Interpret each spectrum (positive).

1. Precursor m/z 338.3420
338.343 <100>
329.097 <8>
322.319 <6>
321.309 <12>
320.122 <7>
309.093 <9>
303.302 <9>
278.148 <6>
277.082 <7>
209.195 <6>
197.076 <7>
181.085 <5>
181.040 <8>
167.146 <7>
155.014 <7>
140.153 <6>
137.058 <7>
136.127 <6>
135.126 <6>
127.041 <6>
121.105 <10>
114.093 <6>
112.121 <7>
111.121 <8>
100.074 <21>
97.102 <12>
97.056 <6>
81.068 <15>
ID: Ion formula C22H44NO+; adduct and structure open. This scan alone may not settle the call. Eluted at 11.8 min.

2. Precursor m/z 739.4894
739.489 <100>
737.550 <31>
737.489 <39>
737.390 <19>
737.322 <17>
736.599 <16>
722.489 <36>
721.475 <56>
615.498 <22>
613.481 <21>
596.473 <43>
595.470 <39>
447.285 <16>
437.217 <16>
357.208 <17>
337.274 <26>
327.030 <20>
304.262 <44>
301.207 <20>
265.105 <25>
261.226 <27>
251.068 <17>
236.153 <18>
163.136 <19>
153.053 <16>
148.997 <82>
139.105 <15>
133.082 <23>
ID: Tentative composition C39H73NaO9P+. Another ion of the same compound would help confirm this. Eluted at 11.8 min.
Assigned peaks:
- m/z 739.489 C39H73NaO9P+ precursor
- m/z 722.489 C39H72NaO8P+•
- m/z 721.475 C39H71NaO8P+ loss of H2O
- m/z 615.498 C37H68NaO5+
- m/z 337.274 C21H37O3+
- m/z 148.997 C2H7NaO4P+

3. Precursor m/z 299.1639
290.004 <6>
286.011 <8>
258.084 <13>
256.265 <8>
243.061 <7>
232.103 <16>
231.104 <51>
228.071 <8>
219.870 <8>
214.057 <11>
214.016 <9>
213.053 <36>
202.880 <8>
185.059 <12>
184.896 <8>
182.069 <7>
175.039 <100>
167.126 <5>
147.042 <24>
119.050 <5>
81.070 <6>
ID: Likely formula C19H22O3 ([M+H]+, ion C19H23O3+). Eluted at 11.8 min.

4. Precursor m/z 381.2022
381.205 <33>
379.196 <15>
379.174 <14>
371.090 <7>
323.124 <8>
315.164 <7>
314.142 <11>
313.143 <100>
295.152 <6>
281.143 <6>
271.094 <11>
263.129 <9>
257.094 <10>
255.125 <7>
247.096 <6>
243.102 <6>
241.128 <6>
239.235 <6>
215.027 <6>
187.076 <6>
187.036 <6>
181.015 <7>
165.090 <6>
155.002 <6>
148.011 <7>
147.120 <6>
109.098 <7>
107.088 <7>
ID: Tentative composition C22H30NaO4+. This scan alone may not settle the call. Eluted at 11.8 min.

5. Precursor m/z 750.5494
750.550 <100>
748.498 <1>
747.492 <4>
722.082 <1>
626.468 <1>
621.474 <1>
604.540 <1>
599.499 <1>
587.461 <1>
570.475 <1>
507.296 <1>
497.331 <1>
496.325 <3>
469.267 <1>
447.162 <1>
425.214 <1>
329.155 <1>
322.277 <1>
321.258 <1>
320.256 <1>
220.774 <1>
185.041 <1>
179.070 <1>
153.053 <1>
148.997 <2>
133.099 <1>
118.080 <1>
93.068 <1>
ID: Ion formula C41H77NNaO9+; adduct and structure open. Another ion of the same compound would help confirm this. Eluted at 11.8 min.

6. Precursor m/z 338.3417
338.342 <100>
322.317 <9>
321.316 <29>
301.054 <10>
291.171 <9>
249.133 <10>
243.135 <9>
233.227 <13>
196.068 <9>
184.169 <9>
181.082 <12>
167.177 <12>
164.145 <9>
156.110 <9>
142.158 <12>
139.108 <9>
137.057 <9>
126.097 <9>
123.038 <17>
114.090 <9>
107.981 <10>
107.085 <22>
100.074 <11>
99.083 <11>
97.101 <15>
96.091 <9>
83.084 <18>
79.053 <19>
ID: A weak lead: FA 22:1 amide, C22H43NO, [M+H]+. Eluted at 11.8 min.

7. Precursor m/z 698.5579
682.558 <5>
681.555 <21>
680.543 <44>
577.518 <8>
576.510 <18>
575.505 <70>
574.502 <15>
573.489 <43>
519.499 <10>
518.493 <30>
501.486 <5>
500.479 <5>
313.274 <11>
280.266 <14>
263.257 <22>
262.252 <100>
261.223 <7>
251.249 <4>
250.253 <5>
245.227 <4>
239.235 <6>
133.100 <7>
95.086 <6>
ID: Likely formula C40H75NO8 ([M+H]+, ion C40H76NO8+). Likely class: Sphingolipids. This scan alone may not settle the call. Eluted at 11.8 min.
Assigned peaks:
- m/z 681.555 C40H75NO7+•
- m/z 680.543 C40H74NO7+ loss of H2O
- m/z 577.518 C37H69O4+
- m/z 575.505 C37H67O4+
- m/z 574.502 C33H68NO6+
- m/z 573.489 C37H65O4+
- m/z 518.493 C34H64NO2+
- m/z 501.486 C31H65O4+
- m/z 313.274 C19H37O3+
- m/z 262.252 C18H32N+
- m/z 250.253 C17H32N+
- m/z 245.227 C18H29+
- m/z 239.235 C16H31O+
- m/z 133.100 C10H13+
- m/z 95.086 C7H11+

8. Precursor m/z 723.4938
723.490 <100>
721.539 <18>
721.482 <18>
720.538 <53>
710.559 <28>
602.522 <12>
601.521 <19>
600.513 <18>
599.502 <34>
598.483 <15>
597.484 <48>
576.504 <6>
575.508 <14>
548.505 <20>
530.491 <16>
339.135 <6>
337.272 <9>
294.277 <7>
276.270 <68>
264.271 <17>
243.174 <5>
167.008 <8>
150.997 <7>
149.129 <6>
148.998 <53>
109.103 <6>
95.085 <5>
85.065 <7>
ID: Fragments with one fitting formula: 95.085 C7H11+, 85.065 C5H9O+. No formula scored well. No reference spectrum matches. Eluted at 11.8 min.

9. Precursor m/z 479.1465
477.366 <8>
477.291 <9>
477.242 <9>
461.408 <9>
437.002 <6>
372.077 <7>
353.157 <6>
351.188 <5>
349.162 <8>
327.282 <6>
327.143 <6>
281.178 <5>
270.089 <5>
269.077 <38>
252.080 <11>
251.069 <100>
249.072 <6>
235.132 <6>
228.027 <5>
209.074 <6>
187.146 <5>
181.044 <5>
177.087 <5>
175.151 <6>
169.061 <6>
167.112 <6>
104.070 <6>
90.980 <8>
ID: Tentative composition C28H24NaO6+. Likely class: Pyrans. Eluted at 11.8 min.
Assigned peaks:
- m/z 269.077 C14H14NaO4+
- m/z 251.069 C16H11O3+
- m/z 249.072 C11H14NaO5+

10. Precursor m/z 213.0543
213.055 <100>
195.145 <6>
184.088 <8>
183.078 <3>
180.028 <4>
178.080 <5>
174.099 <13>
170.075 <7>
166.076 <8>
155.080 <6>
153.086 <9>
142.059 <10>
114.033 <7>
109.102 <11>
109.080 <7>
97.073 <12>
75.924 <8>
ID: Tentative composition C13H9O3+. This scan alone may not settle the call. Eluted at 11.8 min.

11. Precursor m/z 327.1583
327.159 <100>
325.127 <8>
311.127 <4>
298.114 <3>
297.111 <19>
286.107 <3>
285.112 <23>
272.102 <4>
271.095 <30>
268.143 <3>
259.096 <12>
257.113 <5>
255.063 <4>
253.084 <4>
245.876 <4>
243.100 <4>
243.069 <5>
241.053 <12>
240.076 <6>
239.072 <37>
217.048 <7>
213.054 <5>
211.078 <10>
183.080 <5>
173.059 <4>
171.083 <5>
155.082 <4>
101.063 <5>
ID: Ion formula C20H23O4+; adduct and structure open. This scan alone may not settle the call. Eluted at 11.9 min.

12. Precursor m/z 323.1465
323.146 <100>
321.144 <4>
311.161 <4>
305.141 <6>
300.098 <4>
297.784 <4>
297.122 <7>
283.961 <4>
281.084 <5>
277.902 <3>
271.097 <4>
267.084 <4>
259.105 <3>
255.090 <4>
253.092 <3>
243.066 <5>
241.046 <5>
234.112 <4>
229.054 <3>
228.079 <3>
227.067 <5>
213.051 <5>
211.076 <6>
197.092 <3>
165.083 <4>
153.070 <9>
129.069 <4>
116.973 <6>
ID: Tentative composition C15H24NaO6+. Eluted at 11.9 min.

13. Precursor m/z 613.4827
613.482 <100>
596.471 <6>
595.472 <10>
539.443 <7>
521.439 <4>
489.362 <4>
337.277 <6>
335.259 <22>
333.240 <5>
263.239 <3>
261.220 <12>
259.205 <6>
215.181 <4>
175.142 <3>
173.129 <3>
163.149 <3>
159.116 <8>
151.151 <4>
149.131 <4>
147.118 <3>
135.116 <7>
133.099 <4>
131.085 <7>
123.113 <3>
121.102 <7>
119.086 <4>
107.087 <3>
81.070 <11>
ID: Tentative composition C39H65O5+. Eluted at 11.9 min.
Assigned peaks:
- m/z 613.482 C39H65O5+ precursor
- m/z 595.472 C39H63O4+ loss of H2O
- m/z 539.443 C36H59O3+ loss of C3H6O2
- m/z 335.259 C21H35O3+
- m/z 333.240 C21H33O3+
- m/z 261.220 C18H29O+
- m/z 259.205 C18H27O+
- m/z 159.116 C12H15+
- m/z 135.116 C10H15+
- m/z 131.085 C10H11+
- m/z 119.086 C9H11+
- m/z 81.070 C6H9+

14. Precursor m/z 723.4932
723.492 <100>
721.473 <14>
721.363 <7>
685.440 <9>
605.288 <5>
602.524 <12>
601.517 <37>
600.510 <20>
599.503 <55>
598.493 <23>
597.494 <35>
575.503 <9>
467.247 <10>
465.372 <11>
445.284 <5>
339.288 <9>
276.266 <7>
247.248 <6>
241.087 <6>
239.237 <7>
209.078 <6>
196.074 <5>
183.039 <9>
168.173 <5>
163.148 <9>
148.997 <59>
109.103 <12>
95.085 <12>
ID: Likely formula C41H71O8P ([M+H]+, ion C41H72O8P+). This scan alone may not settle the call. Eluted at 11.9 min.
Assigned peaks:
- m/z 723.492 C41H72O8P+ precursor
- m/z 601.517 C39H69O4+
- m/z 600.510 C39H68O4+•
- m/z 599.503 C39H67O4+
- m/z 598.493 C39H66O4+•
- m/z 575.503 C37H67O4+
- m/z 339.288 C21H39O3+
- m/z 239.237 C16H31O+
- m/z 163.148 C12H19+
- m/z 95.085 C7H11+
Structure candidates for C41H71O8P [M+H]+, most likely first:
- 0.26 CCC=CCC=CCC=CCCCCCCCC(=O)OC(COC(=O)CCCCCCCC=CCC=CCCCCC)COP(=O)(O)OCC
- 0.74 other

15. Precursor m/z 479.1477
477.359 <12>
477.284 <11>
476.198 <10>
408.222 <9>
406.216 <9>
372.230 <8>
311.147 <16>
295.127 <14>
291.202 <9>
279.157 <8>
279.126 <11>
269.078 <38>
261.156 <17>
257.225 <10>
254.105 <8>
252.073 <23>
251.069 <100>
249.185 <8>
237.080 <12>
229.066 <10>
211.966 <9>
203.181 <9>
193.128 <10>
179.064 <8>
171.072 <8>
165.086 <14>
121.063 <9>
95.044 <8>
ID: Tentative composition C28H24NaO6+. This scan alone may not settle the call. Eluted at 11.9 min.

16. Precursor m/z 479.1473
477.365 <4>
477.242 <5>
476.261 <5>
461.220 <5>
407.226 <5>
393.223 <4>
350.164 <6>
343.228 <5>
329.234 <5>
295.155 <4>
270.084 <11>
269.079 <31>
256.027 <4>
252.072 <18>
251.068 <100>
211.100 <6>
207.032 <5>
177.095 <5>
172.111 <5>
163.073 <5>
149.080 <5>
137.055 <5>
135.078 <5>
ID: Tentative composition C28H24NaO6+. This scan alone may not settle the call. Eluted at 11.9 min.
Assigned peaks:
- m/z 269.079 C14H14NaO4+
- m/z 251.068 C14H12NaO3+
- m/z 163.073 C8H12NaO2+
- m/z 149.080 C6H13O4+
- m/z 135.078 C7H12NaO+

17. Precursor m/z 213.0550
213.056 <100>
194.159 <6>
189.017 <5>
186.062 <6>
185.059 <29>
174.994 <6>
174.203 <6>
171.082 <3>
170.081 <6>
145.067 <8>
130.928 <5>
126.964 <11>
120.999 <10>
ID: Precursor loses CO to 185.059. No formula scored well. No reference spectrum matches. Eluted at 11.9 min.

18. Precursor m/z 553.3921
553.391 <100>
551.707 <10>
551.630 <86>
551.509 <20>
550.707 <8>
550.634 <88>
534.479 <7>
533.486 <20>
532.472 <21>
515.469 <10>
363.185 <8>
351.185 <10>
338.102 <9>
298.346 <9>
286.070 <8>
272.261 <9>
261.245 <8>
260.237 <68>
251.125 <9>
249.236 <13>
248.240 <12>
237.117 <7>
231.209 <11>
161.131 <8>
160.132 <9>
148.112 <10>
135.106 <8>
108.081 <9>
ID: Fragments with one fitting formula: 148.112 C10H14N+, 108.081 C7H10N+. No formula scored well. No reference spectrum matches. Eluted at 11.9 min.

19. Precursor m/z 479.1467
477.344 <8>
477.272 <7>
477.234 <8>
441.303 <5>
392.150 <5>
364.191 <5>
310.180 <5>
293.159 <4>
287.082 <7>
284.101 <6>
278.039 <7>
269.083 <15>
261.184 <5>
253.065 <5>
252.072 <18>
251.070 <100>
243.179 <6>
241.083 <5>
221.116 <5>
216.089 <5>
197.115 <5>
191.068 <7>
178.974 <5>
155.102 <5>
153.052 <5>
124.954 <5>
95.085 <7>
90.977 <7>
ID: Tentative composition C28H24NaO6+. This scan alone may not settle the call. Eluted at 11.9 min.
Assigned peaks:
- m/z 251.070 C16H11O3+
- m/z 241.083 C13H14NaO3+
- m/z 221.116 C13H17O3+
- m/z 191.068 C9H12NaO3+
- m/z 153.052 C6H10NaO3+
- m/z 95.085 C7H11+

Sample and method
Species: Citrus sinensis
Acquired on: maXis 4G
Preparation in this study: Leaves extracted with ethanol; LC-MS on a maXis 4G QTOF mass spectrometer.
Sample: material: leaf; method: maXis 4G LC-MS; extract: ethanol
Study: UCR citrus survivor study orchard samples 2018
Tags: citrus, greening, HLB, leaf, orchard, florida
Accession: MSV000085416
